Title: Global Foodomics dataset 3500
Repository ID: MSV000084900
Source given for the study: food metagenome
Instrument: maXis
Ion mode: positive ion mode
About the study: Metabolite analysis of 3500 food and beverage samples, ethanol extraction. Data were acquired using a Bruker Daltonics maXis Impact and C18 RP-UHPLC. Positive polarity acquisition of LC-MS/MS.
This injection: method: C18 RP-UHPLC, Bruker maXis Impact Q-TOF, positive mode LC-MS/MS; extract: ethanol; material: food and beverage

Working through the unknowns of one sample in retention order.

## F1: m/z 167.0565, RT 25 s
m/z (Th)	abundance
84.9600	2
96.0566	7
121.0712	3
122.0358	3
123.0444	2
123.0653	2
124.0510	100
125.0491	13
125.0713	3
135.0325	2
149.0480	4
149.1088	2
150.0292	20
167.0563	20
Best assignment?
Precursor loses NH3 to 150.0292, HNCO to 124.0510. Likely formula C6H6N4O2 ([M+H]+, ion C6H7N4O2+). Likely class: Imidazopyrimidines. This scan alone may not settle the call.
Chance of each structure for C6H6N4O2 [M+H]+: 44% 7-methylxanthine, Cn1cnc2nc(O)nc(O)c21; 6% 3-Methylxanthine, Cn1c(=O)[nH]c(=O)c2[nH]cnc21; 3% 9-Methylxanthine, Cn1cnc2c(=O)[nH]c(=O)[nH]c21; 47% not listed

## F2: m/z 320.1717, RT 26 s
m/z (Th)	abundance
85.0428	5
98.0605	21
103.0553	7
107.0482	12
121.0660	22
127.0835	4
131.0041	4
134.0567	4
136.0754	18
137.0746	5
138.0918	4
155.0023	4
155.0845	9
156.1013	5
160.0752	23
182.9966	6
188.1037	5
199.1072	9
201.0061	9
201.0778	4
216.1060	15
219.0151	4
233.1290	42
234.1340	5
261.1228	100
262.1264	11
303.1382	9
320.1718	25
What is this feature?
Assigned ions: 261.1228 C14H17N2O3+, 233.1290 C13H17N2O2+. [M+H]+ of C15H21N5O3; a weak lead is N=C(N)NCCCC1NC(=O)C(Cc2ccc(O)cc2)NC1=O or something close to it.
Chance of each structure for C15H21N5O3 [M+H]+: 63% N=C(N)NCCCC1NC(=O)C(Cc2ccc(O)cc2)NC1=O; 37% not listed

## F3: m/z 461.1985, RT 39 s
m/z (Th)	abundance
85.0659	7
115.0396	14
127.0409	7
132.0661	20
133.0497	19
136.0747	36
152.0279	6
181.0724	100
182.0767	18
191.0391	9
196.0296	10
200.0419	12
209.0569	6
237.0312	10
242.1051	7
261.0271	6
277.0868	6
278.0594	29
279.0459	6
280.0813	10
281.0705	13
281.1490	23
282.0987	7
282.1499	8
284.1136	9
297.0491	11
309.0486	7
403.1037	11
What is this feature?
By mass alone: 133.0497 C5H9O4+. No formula scored well. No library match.

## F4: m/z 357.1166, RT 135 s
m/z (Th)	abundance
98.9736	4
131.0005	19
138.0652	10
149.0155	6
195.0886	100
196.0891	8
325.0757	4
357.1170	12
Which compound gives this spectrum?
Ion formula probably C14H22NaO9+. This scan alone may not settle the call. Much of the strong signal is not assigned to this ion.

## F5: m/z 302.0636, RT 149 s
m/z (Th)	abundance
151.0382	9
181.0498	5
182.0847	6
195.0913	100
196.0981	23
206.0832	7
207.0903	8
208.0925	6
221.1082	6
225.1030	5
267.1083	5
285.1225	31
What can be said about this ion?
The ion is C13H13NNaO6+. This ion alone may not settle the call. Much of the strong signal is not assigned to this ion.

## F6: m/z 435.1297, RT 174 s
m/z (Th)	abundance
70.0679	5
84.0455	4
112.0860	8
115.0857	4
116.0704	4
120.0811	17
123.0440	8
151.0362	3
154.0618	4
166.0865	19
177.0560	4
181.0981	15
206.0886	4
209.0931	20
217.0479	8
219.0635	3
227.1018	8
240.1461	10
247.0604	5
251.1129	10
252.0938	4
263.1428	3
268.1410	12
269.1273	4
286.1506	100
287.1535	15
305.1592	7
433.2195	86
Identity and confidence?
By mass alone: 166.0865 C9H12NO2+, 123.0440 C7H7O2+, 120.0811 C8H10N+. No formula scored well. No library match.

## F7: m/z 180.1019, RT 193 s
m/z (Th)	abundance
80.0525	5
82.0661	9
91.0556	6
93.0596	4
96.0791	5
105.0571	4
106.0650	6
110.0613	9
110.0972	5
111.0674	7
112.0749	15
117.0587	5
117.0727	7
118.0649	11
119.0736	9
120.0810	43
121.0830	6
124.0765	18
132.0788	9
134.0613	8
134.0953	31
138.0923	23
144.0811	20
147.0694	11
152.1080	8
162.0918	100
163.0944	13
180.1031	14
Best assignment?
Precursor loses H2O to 162.0918, C2H2O to 138.0923, CH2O2 to 134.0953, C2H4O2 to 120.0810. [M+H]+ of C10H13NO2: fusaric acid, CCCCc1ccc(C(=O)O)nc1. Likely class: Pyridines and derivatives. This scan alone may not settle the call.
Chance of each structure for C10H13NO2 [M+H]+: 91% fusaric acid, CCCCc1ccc(C(=O)O)nc1; 9% not listed

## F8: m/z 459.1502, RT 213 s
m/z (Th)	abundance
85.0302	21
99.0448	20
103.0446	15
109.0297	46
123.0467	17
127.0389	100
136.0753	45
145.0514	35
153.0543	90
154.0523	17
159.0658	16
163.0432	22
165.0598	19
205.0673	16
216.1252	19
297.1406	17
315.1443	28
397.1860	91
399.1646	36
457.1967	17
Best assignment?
Ion formula probably C20H27O12+.

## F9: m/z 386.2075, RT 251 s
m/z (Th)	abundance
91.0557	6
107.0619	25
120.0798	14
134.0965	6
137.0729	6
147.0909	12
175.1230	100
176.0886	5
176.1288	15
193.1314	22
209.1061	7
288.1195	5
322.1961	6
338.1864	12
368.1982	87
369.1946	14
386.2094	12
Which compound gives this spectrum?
Peaks explained: 338.1864 C20H24N3O2+, 175.1230 C11H15N2+. Likely formula C21H27N3O4 ([M+H]+, ion C21H28N3O4+).

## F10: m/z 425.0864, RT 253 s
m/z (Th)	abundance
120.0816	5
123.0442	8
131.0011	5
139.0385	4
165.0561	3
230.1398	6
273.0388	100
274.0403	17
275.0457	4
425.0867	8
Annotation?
Fragments: 273.0388 C14H9O6+, 139.0385 C7H7O3+, 123.0442 C7H7O2+. [M+H]+ of C22H16O9; a weak lead is O=c1oc2cc(O)c3c(c2c2cc(O)c(O)cc12)OC(c1ccc(O)c(O)c1)C(O)C3 or something close to it. Likely class: Flavonoids.
Chance of each structure for C22H16O9 [M+H]+: 35% O=c1oc2cc(O)c3c(c2c2cc(O)c(O)cc12)OC(c1ccc(O)c(O)c1)C(O)C3; 65% not listed

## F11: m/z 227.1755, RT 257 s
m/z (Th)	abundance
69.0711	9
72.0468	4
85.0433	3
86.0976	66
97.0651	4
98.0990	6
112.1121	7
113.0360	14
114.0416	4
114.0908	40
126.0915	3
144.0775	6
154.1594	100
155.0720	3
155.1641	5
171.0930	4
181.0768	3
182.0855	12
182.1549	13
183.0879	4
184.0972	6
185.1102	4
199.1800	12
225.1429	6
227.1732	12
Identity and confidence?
Precursor loses CO to 199.1800, CH3NO to 182.1549. Ion formula probably C12H23N2O2+. The call may need more than this one scan.
Chance of each structure for C12H22N2O2 [M+H]+: 37% Cyclo(L-leucyl-leucyl), CC(C)CC1NC(=O)C(CC(C)C)NC1=O; 3% Cyclo-(Leu-Ile), CCC(C)C1N=C(O)C(CC(C)C)N=C1O; 60% not listed

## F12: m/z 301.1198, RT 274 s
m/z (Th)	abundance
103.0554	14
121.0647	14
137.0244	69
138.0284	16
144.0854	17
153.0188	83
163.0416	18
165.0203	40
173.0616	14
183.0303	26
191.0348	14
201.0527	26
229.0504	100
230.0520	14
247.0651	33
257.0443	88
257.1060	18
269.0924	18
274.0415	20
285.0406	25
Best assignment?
Precursor loses CH4O to 269.0924. By mass alone: 121.0647 C8H9O+. No formula scored well. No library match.

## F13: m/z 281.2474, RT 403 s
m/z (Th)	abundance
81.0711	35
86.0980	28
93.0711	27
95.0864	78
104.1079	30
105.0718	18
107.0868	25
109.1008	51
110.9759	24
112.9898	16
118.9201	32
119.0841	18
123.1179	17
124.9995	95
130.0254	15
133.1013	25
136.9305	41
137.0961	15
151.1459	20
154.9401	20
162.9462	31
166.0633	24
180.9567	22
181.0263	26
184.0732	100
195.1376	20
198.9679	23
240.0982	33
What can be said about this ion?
By mass alone: 137.0961 C9H13O+, 109.1008 C8H13+. No formula scored well. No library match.

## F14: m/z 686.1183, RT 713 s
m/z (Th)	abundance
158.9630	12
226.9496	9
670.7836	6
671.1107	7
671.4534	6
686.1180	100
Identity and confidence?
Likely inorganic or metal-containing ion.
